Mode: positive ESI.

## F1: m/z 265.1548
55.055  4 "C4H7+"; 59.050  2 "C3H7O+"; 72.081  1 "C4H10N+"; 73.029  1; 83.049  2 "C5H7O+"; 84.081  1; 86.097  1 "C5H12N+"; 87.044  1; 95.049  1 "C6H7O+"; 99.044  1; 100.076  1; 101.060  5 "C5H9O2+"; 111.044  1 "C6H7O2+"; 121.101  1; 122.071  6; 137.097  1 "C9H13O+"; 140.071  1; 144.048  2; 151.075  1; 165.102  22 "C9H13N2O+"; 166.086  1 "C9H12NO2+ (loss of C5H9NO)"; 166.106  2; 167.107  1; 169.086  2 "C9H13O3+ (loss of C5H8N2)"; 180.102  1; 183.102  3 "C10H15O3+ (loss of C4H6N2)"; 201.112  1; 207.113  1 "C11H15N2O2+ (loss of C3H6O)"; 220.060  1; 220.098  1; 220.108  3; 221.092  1 "C11H13N2O3+ (loss of C3H8)"; 229.107  1; 247.107  1; 249.123  1; 265.155  100 "C14H21N2O3+ (precursor)"
What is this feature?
Best ion formula, uncertain: C14H21N2O3+. This scan alone may not settle the call. Confidence 0.80. RT = 0.8 min

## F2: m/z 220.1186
56.050  2 "C3H6N+"; 59.050  1; 72.081  4 "C4H10N+"; 74.060  20 "C3H8NO+"; 75.064  1; 84.045  1 "C4H6NO+"; 84.081  1; 85.029  2; 85.065  1; 86.060  1; 86.097  9; 87.044  1; 87.100  1; 97.028  2; 99.044  1; 101.060  1; 101.071  1; 113.060  2; 118.086  4; 120.066  1; 127.039  1; 128.071  1; 128.107  1; 136.062  3 "C5H6N5+ (loss of C5H8O)"; 148.062  18 "C6H6N5+ (loss of C4H8O)"; 149.065  1; 156.138  1; 158.081  1; 160.062  1 "C7H6N5+ (loss of C3H8O)"; 173.129  3; 174.113  1; 185.082  1 "C10H9N4+ (loss of H2O + NH3)"; 201.124  1; 202.109  3 "C10H12N5+ (loss of H2O)"; 202.144  1; 220.119  100 "C10H14N5O+ (precursor)"
Best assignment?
Tentatively Zeatin, CC(=CCNc1nc[nH]c2ncnc1-2)CO (C10H13N5O, [M+H]+). Confidence 0.62. RT = 0.3 min.
Ranked candidates for C10H13N5O [M+H]+: 0.62 Zeatin, CC(=CCNc1nc[nH]c2ncnc1-2)CO; 0.04 1-(7H-purin-6-yl)piperidin-4-ol, OC1CCN(c2ncnc3nc[nH]c23)CC1; 0.34 something else

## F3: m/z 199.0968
71.049  5 "C4H7O+"; 79.054  4 "C6H7+"; 81.070  4 "C6H9+"; 83.049  4 "C5H7O+"; 84.044  5; 85.029  14 "C4H5O2+"; 85.065  5 "C5H9O+"; 93.070  10 "C7H9+"; 95.049  15 "C6H7O+"; 97.065  8 "C6H9O+"; 99.044  25 "C5H7O2+"; 107.086  5 "C8H11+ (loss of C2H4O4)"; 109.065  8 "C7H9O+ (loss of C3H6O3)"; 111.081  10 "C7H11O+ (loss of C3H4O3)"; 112.076  12; 113.060  7 "C6H9O2+ (loss of C4H6O2)"; 121.065  10 "C8H9O+ (loss of C2H6O3)"; 126.092  12; 127.039  8 "C6H7O3+ (loss of C4H8O)"; 128.951  12; 131.974  5; 135.081  16 "C9H11O+ (loss of CH2O2 + H2O)"; 137.060  8 "C8H9O2+ (loss of C2H6O2)"; 139.076  20 "C8H11O2+ (loss of C2H4O2)"; 141.055  9 "C7H9O3+ (loss of C3H6O)"; 153.091  7 "C9H13O2+ (loss of CH2O2)"; 154.086  100; 155.070  17 "C8H11O3+ (loss of C2H4O)"; 155.090  5; 156.102  5; 163.075  12 "C10H11O2+ (loss of 2 H2O)"; 168.040  17; 181.086  25 "C10H13O3+ (loss of H2O)"; 182.081  12; 183.065  5 "C9H11O4+ (loss of CH4)"; 199.095  16 "C10H15O4+ (precursor)"
What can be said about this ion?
Composition C10H15O4+; not identified further. Confidence 0.93. RT = 0.7 min

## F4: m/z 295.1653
55.055  23 "C4H7+"; 59.050  7 "C3H7O+"; 72.081  4 "C4H10N+"; 76.033  3; 81.070  3 "C6H9+"; 83.049  9 "C5H7O+"; 84.081  11 "C5H10N+"; 86.096  4 "C5H12N+"; 87.044  5 "C4H7O2+"; 89.060  3; 96.044  4 "C5H6NO+"; 101.060  39 "C5H9O2+"; 103.039  3 "C4H7O3+"; 111.856  2; 117.055  4 "C5H9O3+"; 123.044  4 "C7H7O2+"; 124.076  5 "C7H10NO+"; 125.060  3 "C7H9O2+"; 130.086  7 "C6H12NO2+"; 131.071  4 "C6H11O3+"; 136.076  3 "C8H10NO+"; 141.091  3 "C8H13O2+"; 149.107  13 "C9H13N2+"; 161.107  4 "C10H13N2+"; 163.075  4 "C10H11O2+"; 170.081  5 "C8H12NO3+"; 177.102  21 "C10H13N2O+"; 178.106  3; 195.113  25 "C10H15N2O2+"; 196.117  4; 198.234  3; 232.923  4; 272.882  3; 277.190  3; 278.150  12; 295.165  100 "C15H23N2O4+ (precursor)"
What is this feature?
Likely formula C15H22N2O4 ([M+H]+, ion C15H23N2O4+). This scan alone may not settle the call. Confidence 0.74. RT = 0.8 min

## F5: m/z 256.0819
70.065  50 "C4H8N+"; 81.034  22 "C5H5O+"; 84.045  33 "C4H6NO+"; 84.081  39 "C5H10N+"; 85.065  22 "C5H9O+"; 86.096  19; 89.060  42 "C4H9O2+"; 100.076  48 "C5H10NO+"; 101.060  21 "C5H9O2+"; 112.076  21 "C6H10NO+"; 120.081  19 "C8H10N+"; 126.055  45 "C6H8NO2+"; 127.039  44 "C6H7O3+"; 130.050  52 "C5H8NO3+"; 133.086  21; 136.076  20 "C8H10NO+"; 142.050  25 "C6H8NO3+"; 164.070  31 "C9H10NO2+ (loss of C2H4O4)"; 167.086  100; 185.103  18; 192.066  33 "C10H10NO3+ (loss of CH2O2 + H2O)"; 192.102  27; 196.061  24 "C9H10NO4+ (loss of C2H4O2)"; 197.104  27; 197.129  41; 198.113  36; 210.077  28 "C10H12NO4+ (loss of CH2O2)"; 210.113  88; 212.129  24; 237.124  20; 238.071  91 "C11H12NO5+ (loss of H2O)"; 238.119  33; 239.103  20; 239.139  20; 239.150  34; 256.082  49 "C11H14NO6+ (precursor)"
What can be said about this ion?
Best ion formula, uncertain: C11H14NO6+. Confidence 0.86. RT = 0.5 min

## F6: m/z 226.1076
55.055  16 "C4H7+"; 70.065  44 "C4H8N+"; 84.044  18 "C4H6NO+"; 84.081  27 "C5H10N+"; 87.044  19 "C4H7O2+"; 96.045  17 "C5H6NO+"; 97.065  12 "C6H9O+"; 101.060  35 "C5H9O2+"; 110.060  11 "C6H8NO+"; 113.964  21; 116.071  15 "C5H10NO2+"; 124.076  13 "C7H10NO+"; 126.055  35 "C6H8NO2+"; 136.076  22 "C8H10NO+ (loss of C3H6O3)"; 139.076  14 "C8H11O2+ (loss of C3H5NO2)"; 149.060  18 "C9H9O2+ (loss of C2H7NO2)"; 151.076  13 "C9H11O2+ (loss of C2H5NO2)"; 164.071  17 "C9H10NO2+ (loss of C2H6O2)"; 167.070  90 "C9H11O3+ (loss of C2H5NO)"; 167.081  17; 177.055  30 "C10H9O3+ (loss of CH7NO)"; 180.066  27 "C9H10NO3+ (loss of C2H6O)"; 180.102  14 "C10H14NO2+ (loss of CH2O2)"; 181.097  24; 182.081  23 "C9H12NO3+ (loss of C2H4O)"; 190.050  14; 192.102  13; 208.061  15; 208.097  23 "C11H14NO3+ (loss of H2O)"; 208.108  15; 208.133  23; 209.092  45; 209.129  28; 210.113  33; 210.124  13; 226.107  100 "C11H16NO4+ (precursor)"
Identity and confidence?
Likely formula C11H15NO4 ([M+H]+, ion C11H16NO4+). Confidence 0.84. RT = 0.5 min

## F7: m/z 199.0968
71.049  12 "C4H7O+"; 85.029  24 "C4H5O2+"; 93.070  17 "C7H9+"; 95.049  34 "C6H7O+"; 97.065  10 "C6H9O+"; 99.044  34 "C5H7O2+"; 99.081  6 "C6H11O+"; 107.086  8 "C8H11+ (loss of C2H4O4)"; 109.065  13 "C7H9O+ (loss of C3H6O3)"; 111.044  12 "C6H7O2+ (loss of C4H8O2)"; 111.081  12 "C7H11O+ (loss of C3H4O3)"; 121.065  15 "C8H9O+ (loss of C2H6O3)"; 123.044  38 "C7H7O2+ (loss of C3H8O2)"; 125.060  8 "C7H9O2+ (loss of C3H6O2)"; 127.039  11 "C6H7O3+ (loss of C4H8O)"; 128.951  29; 131.975  9; 132.045  6; 135.081  21 "C9H11O+ (loss of CH2O2 + H2O)"; 135.946  7; 136.040  8; 139.076  42 "C8H11O2+ (loss of C2H4O2)"; 145.050  10 "C6H9O4+ (loss of C4H6)"; 146.962  7; 153.091  11 "C9H13O2+ (loss of CH2O2)"; 154.086  10; 155.070  11 "C8H11O3+ (loss of C2H4O)"; 158.961  7; 163.075  26 "C10H11O2+ (loss of 2 H2O)"; 164.034  20; 165.055  6 "C9H9O3+ (loss of CH6O)"; 181.086  17 "C10H13O3+ (loss of H2O)"; 182.045  100; 183.049  9; 183.065  7 "C9H11O4+ (loss of CH4)"; 199.095  8 "C10H15O4+ (precursor)"
Identity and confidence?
Composition C10H15O4+; not identified further. This scan alone may not settle the call. Confidence 0.98. RT = 0.8 min.
Ranked candidates for C10H14O4 [M+H]+: 0.14 1-(2-methyl-5-oxooxolan-2-yl)pentane-1,4-dione, CC(=O)CCC(=O)C1(C)CCC(=O)O1; 0.86 something else

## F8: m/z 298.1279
55.055  14 "C4H7+"; 57.070  18 "C4H9+"; 69.070  20 "C5H9+"; 71.086  15 "C5H11+"; 81.045  15; 81.070  16 "C6H9+"; 83.086  24 "C6H11+"; 84.081  18 "C5H10N+"; 87.044  60 "C4H7O2+"; 89.060  45 "C4H9O2+"; 97.101  16 "C7H13+"; 109.101  13 "C8H13+"; 116.071  17 "C5H10NO2+"; 120.081  33 "C8H10N+"; 124.087  19; 125.071  25; 131.058  14; 132.081  19 "C9H10N+"; 133.086  24 "C6H13O3+"; 178.086  40 "C10H12NO2+"; 181.086  13 "C10H13O3+"; 194.082  51 "C10H12NO3+"; 215.001  31; 221.092  50; 222.076  100 "C11H12NO4+ (loss of C3H8O2)"; 234.113  73 "C13H16NO3+ (loss of CH2O2 + H2O)"; 236.092  22 "C12H14NO4+ (loss of C2H6O2)"; 239.103  49; 246.076  29 "C13H12NO4+ (loss of CH8O2)"; 252.123  15 "C13H18NO4+ (loss of CH2O2)"; 262.107  43 "C14H16NO4+ (loss of 2 H2O)"; 264.087  73 "C13H14NO5+ (loss of CH6O)"; 280.118  80 "C14H18NO5+ (loss of H2O)"; 280.166  80; 281.122  13; 283.175  18
What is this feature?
Likely formula C14H19NO6 ([M+H]+, ion C14H20NO6+). Confidence 0.88. RT = 0.7 min

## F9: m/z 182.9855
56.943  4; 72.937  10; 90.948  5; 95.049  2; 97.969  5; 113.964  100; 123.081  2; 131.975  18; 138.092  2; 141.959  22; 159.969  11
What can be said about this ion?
Likely inorganic or metal-containing ion. Confidence 0.80. RT = 0.7 min

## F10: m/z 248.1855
81.070  27 "C6H9+"; 83.049  19 "C5H7O+"; 85.065  54 "C5H9O+"; 88.076  54; 95.049  23 "C6H7O+"; 97.065  18 "C6H9O+"; 99.044  21 "C5H7O2+"; 101.060  33 "C5H9O2+"; 107.049  20 "C7H7O+"; 107.086  23 "C8H11+"; 109.065  30 "C7H9O+"; 112.076  17; 116.071  29; 124.087  21; 125.060  32 "C7H9O2+"; 125.096  25 "C8H13O+"; 127.112  23 "C8H15O+"; 137.060  19; 149.096  29 "C10H13O+ (loss of C2H13NO3)"; 149.107  23; 150.055  40; 153.091  21 "C9H13O2+ (loss of C3H13NO2)"; 155.107  52 "C9H15O2+ (loss of C3H11NO2)"; 156.102  18; 167.107  74 "C10H15O2+ (loss of C2H11NO2)"; 170.118  20 "C9H16NO2+ (loss of C3H10O2)"; 179.107  44; 185.118  30 "C10H17O3+ (loss of C2H9NO)"; 188.129  23 "C9H18NO3+ (loss of C3H8O)"; 195.102  49; 197.118  72; 215.128  27; 217.096  20; 224.927  39; 230.104  100; 230.139  27
What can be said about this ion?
Best ion formula, uncertain: C12H26NO4+. Confidence 0.56. RT = 0.9 min

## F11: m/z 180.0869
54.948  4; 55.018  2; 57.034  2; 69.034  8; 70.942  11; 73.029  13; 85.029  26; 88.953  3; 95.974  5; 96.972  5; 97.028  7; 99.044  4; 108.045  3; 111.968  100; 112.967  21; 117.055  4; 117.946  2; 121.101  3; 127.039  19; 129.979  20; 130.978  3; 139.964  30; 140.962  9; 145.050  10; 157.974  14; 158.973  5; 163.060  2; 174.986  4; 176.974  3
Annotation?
Likely formula C6H10O5 ([M+NH4]+, ion C6H14NO5+). Some main peaks are unassigned, so the spectrum may be mixed. RT = 0.1 min

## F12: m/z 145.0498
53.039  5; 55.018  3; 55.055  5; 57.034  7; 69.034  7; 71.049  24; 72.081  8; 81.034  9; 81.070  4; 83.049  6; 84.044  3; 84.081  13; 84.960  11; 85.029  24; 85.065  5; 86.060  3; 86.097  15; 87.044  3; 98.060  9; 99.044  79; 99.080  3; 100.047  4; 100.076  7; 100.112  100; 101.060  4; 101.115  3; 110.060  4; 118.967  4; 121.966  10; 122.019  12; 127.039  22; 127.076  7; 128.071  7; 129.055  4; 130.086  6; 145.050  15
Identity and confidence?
Losses from the precursor: H2O to 127.039, CH2O2 to 99.044, C2H4O2 to 85.029, C2H2O3 to 71.049. Fragments with one fitting formula: 127.039 C6H7O3+, 99.044 C5H7O2+, 85.029 C4H5O2+, 83.049 C5H7O+, 81.034 C5H5O+, 71.049 C4H7O+, 69.034 C4H5O+, 57.034 C3H5O+, 55.055 C4H7+. RT = 0.8 min

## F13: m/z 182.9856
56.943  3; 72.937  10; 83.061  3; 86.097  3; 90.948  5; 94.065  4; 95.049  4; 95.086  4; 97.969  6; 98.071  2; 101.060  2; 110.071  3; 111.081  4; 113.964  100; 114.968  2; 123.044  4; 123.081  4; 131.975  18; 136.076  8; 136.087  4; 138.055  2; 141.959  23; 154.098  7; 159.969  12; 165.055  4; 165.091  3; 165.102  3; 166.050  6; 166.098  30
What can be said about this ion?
Likely inorganic or metal-containing ion. Confidence 0.80. RT = 0.5 min

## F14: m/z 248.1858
55.055  47 "C4H7+"; 56.050  36 "C3H6N+"; 70.065  26 "C4H8N+"; 72.081  100 "C4H10N+"; 74.097  26 "C4H12N+"; 83.049  33 "C5H7O+"; 84.044  47 "C4H6NO+"; 84.081  89 "C5H10N+"; 85.065  69 "C5H9O+"; 86.097  45 "C5H12N+"; 87.044  46 "C4H7O2+"; 88.022  26; 95.049  29 "C6H7O+"; 99.044  37 "C5H7O2+"; 100.076  37 "C5H10NO+"; 101.060  70 "C5H9O2+"; 109.065  29 "C7H9O+"; 111.044  34 "C6H7O2+"; 114.092  31 "C6H12NO+"; 118.087  47 "C5H12NO2+"; 124.087  30; 133.032  28; 149.071  94; 149.096  26 "C10H13O+ (loss of C2H13NO3)"; 150.092  37 "C9H12NO+ (loss of C3H14O3)"; 151.076  42; 158.081  31; 167.107  68 "C10H15O2+ (loss of C2H11NO2)"; 178.054  28; 184.097  46; 197.082  46; 202.108  31; 215.091  44; 222.044  61; 230.102  32; 230.138  35
Which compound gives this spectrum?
Likely formula C12H25NO4 ([M+H]+, ion C12H26NO4+). Confidence 0.82. RT = 0.5 min

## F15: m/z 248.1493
70.065  14; 81.034  14 "C5H5O+"; 81.070  25 "C6H9+"; 83.049  11 "C5H7O+"; 85.065  23 "C5H9O+"; 86.097  11; 104.053  14; 109.065  20 "C7H9O+"; 112.076  17; 116.071  28; 124.087  13; 127.076  11 "C7H11O2+"; 127.112  22 "C8H15O+"; 149.096  16 "C10H13O+ (loss of CH9NO4)"; 150.055  20 "C8H8NO2+ (loss of C3H14O3)"; 151.039  14; 155.070  11 "C8H11O3+ (loss of C3H11NO2)"; 155.107  46 "C9H15O2+ (loss of C2H7NO3)"; 156.102  16 "C8H14NO2+ (loss of C3H8O3)"; 167.070  16 "C9H11O3+ (loss of C2H11NO2)"; 167.107  46 "C10H15O2+ (loss of CH7NO3)"; 177.091  11 "C11H13O2+ (loss of H9NO3)"; 179.107  25; 184.097  18 "C9H14NO3+ (loss of C2H8O2)"; 185.118  20 "C10H17O3+ (loss of CH5NO2)"; 195.102  30 "C11H15O3+ (loss of 2 H2O + NH3)"; 197.118  59; 213.076  15; 213.113  20 "C11H17O4+ (loss of H2O + NH3)"; 215.081  18; 215.128  20; 217.097  22; 218.103  12 "C9H16NO5+ (loss of C2H6)"; 224.927  26; 230.104  100; 231.107  18
Best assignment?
Composition C11H22NO5+; not identified further. Confidence 0.96. RT = 0.9 min

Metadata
Sample origin: Homo sapiens
Mass spectrometer: Q Exactive
Study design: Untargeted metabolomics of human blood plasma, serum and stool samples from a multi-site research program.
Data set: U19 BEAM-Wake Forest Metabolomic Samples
Keywords: Serum, Plasma, Fecal
Accession: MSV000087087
